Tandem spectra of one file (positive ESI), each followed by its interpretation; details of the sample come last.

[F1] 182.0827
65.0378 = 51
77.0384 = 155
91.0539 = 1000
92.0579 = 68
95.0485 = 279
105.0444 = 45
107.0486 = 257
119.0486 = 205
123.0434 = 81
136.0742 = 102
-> Neutral losses: CH2O2 to 136.0742, C2H5NO2 to 107.0486. Tentatively Tyrosine, NC(Cc1ccc(O)cc1)C(=O)O (C9H11NO3, [M+H]+). Confidence 0.63. Observed at 0.3 min.
Chance of each structure for C9H11NO3 [M+H]+: 0.63 Tyrosine, NC(Cc1ccc(O)cc1)C(=O)O; 0.37 not listed

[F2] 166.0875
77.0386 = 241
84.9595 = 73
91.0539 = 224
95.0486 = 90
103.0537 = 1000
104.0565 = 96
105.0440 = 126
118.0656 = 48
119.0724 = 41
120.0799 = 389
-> Neutral losses: CH2O2 to 120.0799, C2H5NO2 to 91.0539. Tentatively Phenylalanine, NC(Cc1ccccc1)C(=O)O (C9H11NO2, [M+H]+). Confidence 0.67. Observed at 0.5 min.
Chance of each structure for C9H11NO2 [M+H]+: 0.67 Phenylalanine, NC(Cc1ccccc1)C(=O)O; 0.33 not listed

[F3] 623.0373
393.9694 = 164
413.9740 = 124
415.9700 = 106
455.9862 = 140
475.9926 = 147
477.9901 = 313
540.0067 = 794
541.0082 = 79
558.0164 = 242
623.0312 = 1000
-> Reads as inorganic or metal-containing ion. Confidence 0.80. Observed at 0.6 min.

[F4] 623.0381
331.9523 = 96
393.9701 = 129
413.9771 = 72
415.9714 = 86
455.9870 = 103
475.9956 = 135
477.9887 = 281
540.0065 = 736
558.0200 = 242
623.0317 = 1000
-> Reads as inorganic or metal-containing ion. This scan alone may not settle the call. Confidence 0.77. Observed at 1.1 min.

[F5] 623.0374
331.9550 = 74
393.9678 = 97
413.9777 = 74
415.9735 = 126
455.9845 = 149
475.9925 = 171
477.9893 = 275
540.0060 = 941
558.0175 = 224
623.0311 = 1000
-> Reads as inorganic or metal-containing ion. This scan alone may not settle the call. Confidence 0.78. Observed at 1.7 min.

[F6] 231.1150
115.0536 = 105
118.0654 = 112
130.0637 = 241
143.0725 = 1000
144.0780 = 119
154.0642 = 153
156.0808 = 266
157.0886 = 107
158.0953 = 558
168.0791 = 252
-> Neutral losses: C2H5NO2 to 156.0808. Tentatively Tetrahydroharman-3-carboxylic acid, CC1NC(C(=O)O)Cc2c1[nH]c1ccccc21 (C13H14N2O2, [M+H]+). This scan alone may not settle the call. Confidence 0.53. Observed at 2.0 min.
Chance of each structure for C13H14N2O2 [M+H]+: 0.53 Tetrahydroharman-3-carboxylic acid, CC1NC(C(=O)O)Cc2c1[nH]c1ccccc21; 0.03 CC1c2c([nH]c3ccccc23)CNC1C(=O)O; 0.44 not listed

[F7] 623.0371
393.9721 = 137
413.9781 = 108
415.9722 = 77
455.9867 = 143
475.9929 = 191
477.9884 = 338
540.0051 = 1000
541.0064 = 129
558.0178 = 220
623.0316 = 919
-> Reads as inorganic or metal-containing ion. This scan alone may not settle the call. Confidence 0.78. Observed at 2.2 min.

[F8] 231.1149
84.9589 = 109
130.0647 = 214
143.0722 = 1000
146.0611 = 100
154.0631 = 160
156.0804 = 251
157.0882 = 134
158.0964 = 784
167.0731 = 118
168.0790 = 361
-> Neutral losses: C2H5NO2 to 156.0804. Tentatively Tetrahydroharman-3-carboxylic acid, CC1NC(C(=O)O)Cc2c1[nH]c1ccccc21 (C13H14N2O2, [M+H]+). This scan alone may not settle the call. Confidence 0.57. Observed at 2.5 min.
Chance of each structure for C13H14N2O2 [M+H]+: 0.57 Tetrahydroharman-3-carboxylic acid, CC1NC(C(=O)O)Cc2c1[nH]c1ccccc21; 0.03 CC1c2c([nH]c3ccccc23)CNC1C(=O)O; 0.40 not listed

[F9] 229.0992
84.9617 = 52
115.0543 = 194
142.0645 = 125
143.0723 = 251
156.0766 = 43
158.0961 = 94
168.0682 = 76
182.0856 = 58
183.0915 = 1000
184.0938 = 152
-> Neutral losses: CH2O2 to 183.0915. Likely CC1=NC(C(=O)O)Cc2c1[nH]c1ccccc21 (C13H12N2O2, [M+H]+). Confidence 0.71. Observed at 2.6 min.
Chance of each structure for C13H12N2O2 [M+H]+: 0.71 CC1=NC(C(=O)O)Cc2c1[nH]c1ccccc21; 0.29 not listed

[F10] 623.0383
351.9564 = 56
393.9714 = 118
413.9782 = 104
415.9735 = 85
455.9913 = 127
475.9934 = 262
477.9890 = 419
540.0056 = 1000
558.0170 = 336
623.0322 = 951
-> Reads as inorganic or metal-containing ion. This scan alone may not settle the call. Confidence 0.76. Observed at 2.7 min.

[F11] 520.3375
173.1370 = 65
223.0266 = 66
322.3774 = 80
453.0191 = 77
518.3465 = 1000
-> Ion formula probably C22H50NO12+. This scan alone may not settle the call. Much of the strong signal is not assigned to this ion. Observed at 3.2 min.

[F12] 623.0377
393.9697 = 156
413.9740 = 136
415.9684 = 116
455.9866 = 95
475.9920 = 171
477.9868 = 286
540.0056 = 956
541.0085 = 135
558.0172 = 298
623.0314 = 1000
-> Reads as inorganic or metal-containing ion. This scan alone may not settle the call. Confidence 0.78. Observed at 3.3 min.

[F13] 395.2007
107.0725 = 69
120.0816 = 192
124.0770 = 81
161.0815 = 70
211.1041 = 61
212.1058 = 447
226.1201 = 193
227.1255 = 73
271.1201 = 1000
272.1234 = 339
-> Ion formula probably C23H27N2O4+. This scan alone may not settle the call. Confidence 0.78. Observed at 3.5 min.

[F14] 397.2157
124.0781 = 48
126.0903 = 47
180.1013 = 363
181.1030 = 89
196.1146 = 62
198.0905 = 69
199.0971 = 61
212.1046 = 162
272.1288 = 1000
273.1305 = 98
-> The ion is C23H29N2O4+. This scan alone may not settle the call. Confidence 0.96. Observed at 3.6 min.

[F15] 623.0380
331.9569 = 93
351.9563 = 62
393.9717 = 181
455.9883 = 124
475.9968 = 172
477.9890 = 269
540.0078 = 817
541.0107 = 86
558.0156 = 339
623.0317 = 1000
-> Reads as inorganic or metal-containing ion. This scan alone may not settle the call. Confidence 0.77. Observed at 3.8 min.

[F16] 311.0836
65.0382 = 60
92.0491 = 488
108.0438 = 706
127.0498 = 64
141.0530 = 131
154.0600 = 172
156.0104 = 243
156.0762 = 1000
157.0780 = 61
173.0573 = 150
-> Likely Sulfadimethoxine, COc1cc(NS(=O)(=O)c2ccc(N)cc2)nc(OC)n1 (C12H14N4O4S, [M+H]+). Confidence 0.77. Observed at 3.9 min.
Chance of each structure for C12H14N4O4S [M+H]+: 0.77 Sulfadimethoxine, COc1cc(NS(=O)(=O)c2ccc(N)cc2)nc(OC)n1; 0.09 sulphamoprine, COc1cc(OC)nc(NS(=O)(=O)c2ccc(N)cc2)n1; 0.05 Sulfadoxine, COc1ncnc(NS(=O)(=O)c2ccc(N)cc2)c1OC; 0.09 not listed

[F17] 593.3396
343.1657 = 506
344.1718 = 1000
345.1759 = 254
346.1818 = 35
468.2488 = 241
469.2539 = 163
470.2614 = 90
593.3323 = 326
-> C33H45N4O6+; most likely C33H44N4O6 as [M+H]+. No structure assigned. Class: Tetrapyrroles and derivatives. Confidence 0.88. Observed at 4.1 min.
Chance of each structure for C33H44N4O6 [M+H]+: 0.12 CCC1=C(C)C(=O)NC1CC1=NC(=Cc2[nH]c(CC3NC(=O)C(CC)C3C)c(C)c2CCC(=O)O)C(CCC(=O)O)=C1C (in silico); 0.04 CCC=C(C)C(Cc1[nH]c(C=C2N=C(CC3NC(=O)C(C)=C3CC)C(C)=C2CCC(=O)O)c(CCC(=O)O)c1C)NC=O; 0.84 not listed

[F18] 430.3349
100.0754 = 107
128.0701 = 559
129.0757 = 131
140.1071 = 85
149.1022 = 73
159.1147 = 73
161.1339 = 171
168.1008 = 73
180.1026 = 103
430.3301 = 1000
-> Ion formula probably C27H44NO3+. This scan alone may not settle the call. Confidence 0.78. Observed at 4.2 min.

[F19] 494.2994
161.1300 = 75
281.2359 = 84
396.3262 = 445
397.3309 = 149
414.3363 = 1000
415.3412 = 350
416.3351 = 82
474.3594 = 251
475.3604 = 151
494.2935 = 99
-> C27H44NO5S+; most likely C27H43NO5S as [M+H]+. No structure assigned. This scan alone may not settle the call. Confidence 0.74. Observed at 4.2 min.

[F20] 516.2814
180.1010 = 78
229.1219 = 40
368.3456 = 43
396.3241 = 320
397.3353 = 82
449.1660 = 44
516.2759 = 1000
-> Ion formula probably C27H43NNaO5S+. Confidence 0.69. Observed at 4.2 min.

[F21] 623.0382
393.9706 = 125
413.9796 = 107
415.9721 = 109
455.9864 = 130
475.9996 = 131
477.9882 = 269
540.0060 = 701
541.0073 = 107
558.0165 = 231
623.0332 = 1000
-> Reads as inorganic or metal-containing ion. This scan alone may not settle the call. Confidence 0.78. Observed at 4.3 min.

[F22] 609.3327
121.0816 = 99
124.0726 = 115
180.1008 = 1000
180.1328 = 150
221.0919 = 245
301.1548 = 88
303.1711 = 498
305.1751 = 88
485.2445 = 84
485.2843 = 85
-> C33H45N4O7+; most likely C33H44N4O7 as [M+H]+. No structure assigned. Class: Tetrapyrroles and derivatives. Confidence 0.82. Observed at 4.5 min.
Chance of each structure for C33H44N4O7 [M+H]+: 0.30 CCC1=C(C)C(Cc2[nH]c(Cc3[nH]c(CC4NC(=O)C(C)=C4CCO)c(C)c3CCC(=O)O)c(CCC(=O)O)c2C)NC1=O; 0.04 CC=C1C(=O)NC(Cc2[nH]c(Cc3[nH]c(=CC4NC(=O)C(C)C4CC)c(=CO)c3CCC(=O)O)c(CCC(=O)O)c2C)C1C; 0.04 CCC1C(=O)NC(Cc2[nH]c(Cc3[nH]c(C=C4NC(=O)C(C)C4CC)c(C)c3CCC(=O)O)c(CCC(=O)O)c2C)C1=CO; 0.62 not listed

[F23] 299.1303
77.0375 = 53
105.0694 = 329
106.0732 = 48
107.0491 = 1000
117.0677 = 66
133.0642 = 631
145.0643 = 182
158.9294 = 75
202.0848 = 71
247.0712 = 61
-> C18H19O4+; most likely C18H18O4 as [M+H]+. No structure assigned. Confidence 0.72. Observed at 4.5 min.

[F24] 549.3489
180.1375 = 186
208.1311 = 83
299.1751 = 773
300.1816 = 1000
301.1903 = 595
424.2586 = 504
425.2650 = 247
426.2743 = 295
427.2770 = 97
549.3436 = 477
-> C32H45N4O4+; most likely C32H44N4O4 as [M+H]+. No structure assigned. This scan alone may not settle the call. Confidence 0.83. Observed at 4.6 min.

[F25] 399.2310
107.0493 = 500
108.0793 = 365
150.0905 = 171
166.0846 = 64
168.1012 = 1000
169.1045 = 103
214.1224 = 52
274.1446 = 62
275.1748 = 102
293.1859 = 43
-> C23H31N2O4+; most likely C23H30N2O4 as [M+H]+. No structure assigned. Confidence 0.83. Observed at 4.6 min.

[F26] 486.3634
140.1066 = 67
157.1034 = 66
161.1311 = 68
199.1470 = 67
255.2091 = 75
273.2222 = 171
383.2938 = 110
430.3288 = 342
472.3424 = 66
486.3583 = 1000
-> Ion formula probably C30H48NO4+. This scan alone may not settle the call. Confidence 0.77. Observed at 4.6 min.
Chance of each structure for C30H47NO4 [M+H]+: 0.08 CC(=O)OC1CCC2(C)C(CCC3C2CCC2(C)C3CC3OC4(CCC(C)CN4C=O)C(C)C32)C1; 0.03 CCC(=O)OC1CCC2(C)C(CCC3C2CCC2(C)C3CC3OC4(NCC(C)CC4=O)C(C)C32)C1 (in silico); 0.89 not listed

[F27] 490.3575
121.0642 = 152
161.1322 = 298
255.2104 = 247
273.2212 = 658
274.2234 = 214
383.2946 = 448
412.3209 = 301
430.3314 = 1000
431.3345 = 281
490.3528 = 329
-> Neutral losses: C2H4O2 to 430.3314. Ion formula probably C29H48NO5+. This scan alone may not settle the call. Confidence 0.85. Observed at 4.6 min.

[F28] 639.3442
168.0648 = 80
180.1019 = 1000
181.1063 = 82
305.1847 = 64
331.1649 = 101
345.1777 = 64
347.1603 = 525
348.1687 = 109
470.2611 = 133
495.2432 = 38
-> C34H47N4O8+; most likely C34H46N4O8 as [M+H]+. No structure assigned. Confidence 0.76. Observed at 4.7 min.

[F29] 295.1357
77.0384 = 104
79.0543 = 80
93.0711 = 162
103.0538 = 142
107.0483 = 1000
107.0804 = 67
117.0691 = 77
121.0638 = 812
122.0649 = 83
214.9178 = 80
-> C19H19O3+; most likely C19H18O3 as [M+H]+. No structure assigned. Confidence 0.70. Observed at 4.9 min.

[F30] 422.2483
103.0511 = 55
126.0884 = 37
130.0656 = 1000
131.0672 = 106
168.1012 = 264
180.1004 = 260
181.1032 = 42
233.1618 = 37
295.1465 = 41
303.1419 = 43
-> C25H32N3O3+; most likely C25H31N3O3 as [M+H]+. No structure assigned. Confidence 0.87. Observed at 5.1 min.

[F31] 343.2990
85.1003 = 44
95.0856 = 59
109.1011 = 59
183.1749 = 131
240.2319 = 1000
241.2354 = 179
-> Ion formula probably C19H39N2O3+. This scan alone may not settle the call. Confidence 0.79. Observed at 5.2 min.

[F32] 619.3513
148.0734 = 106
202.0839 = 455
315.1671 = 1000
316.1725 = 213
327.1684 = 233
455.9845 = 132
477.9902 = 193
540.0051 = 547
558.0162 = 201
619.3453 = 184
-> Likely Stercobilinogen, CCC1C(=O)NC(Cc2[nH]c(Cc3[nH]c(CC4NC(=O)C(C)C4CC)c(C)c3CCC(=O)O)c(CCC(=O)O)c2C)C1C (C33H48N4O6, [M+Na]+). This scan alone may not settle the call. Confidence 0.71. Observed at 5.4 min.
Chance of each structure for C33H48N4O6 [M+Na]+: 0.71 Stercobilinogen, CCC1C(=O)NC(Cc2[nH]c(Cc3[nH]c(CC4NC(=O)C(C)C4CC)c(C)c3CCC(=O)O)c(CCC(=O)O)c2C)C1C; 0.29 not listed

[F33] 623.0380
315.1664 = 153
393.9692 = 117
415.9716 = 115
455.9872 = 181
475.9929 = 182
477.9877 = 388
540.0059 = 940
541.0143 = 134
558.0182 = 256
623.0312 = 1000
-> Reads as inorganic or metal-containing ion. This scan alone may not settle the call. Confidence 0.77. Observed at 5.4 min.

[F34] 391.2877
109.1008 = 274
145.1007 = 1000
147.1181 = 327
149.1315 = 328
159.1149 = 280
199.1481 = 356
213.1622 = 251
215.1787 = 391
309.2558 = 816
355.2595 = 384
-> Neutral losses: 2 H2O to 355.2595. Tentatively 12-Ketolithocholic acid, CC(CCC(=O)O)C1CCC2C3CCC4CC(O)CCC4(C)C3CC(=O)C12C (C24H38O4, [M+H]+). Confidence 0.54. Observed at 5.7 min.
Chance of each structure for C24H38O4 [M+H]+: 0.54 12-Ketolithocholic acid, CC(CCC(=O)O)C1CCC2C3CCC4CC(O)CCC4(C)C3CC(=O)C12C; 0.05 CC(CC(O)C(=O)O)C1CCC2C3CCC4CCCCC4(C)C3CC(=O)C12C; 0.04 7beta-Hydroxy-12-oxo-5beta-cholan-24-oic Acid, CC(CCC(=O)O)C1CCC2C3C(O)CC4CCCCC4(C)C3CC(=O)C12C; 0.37 not listed

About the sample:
Species: Homo sapiens
Mass spectrometer: maXis
Preparation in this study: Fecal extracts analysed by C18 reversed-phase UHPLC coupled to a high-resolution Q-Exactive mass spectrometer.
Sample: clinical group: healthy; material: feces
Dataset: IBD Severity Part 2 Human Samples
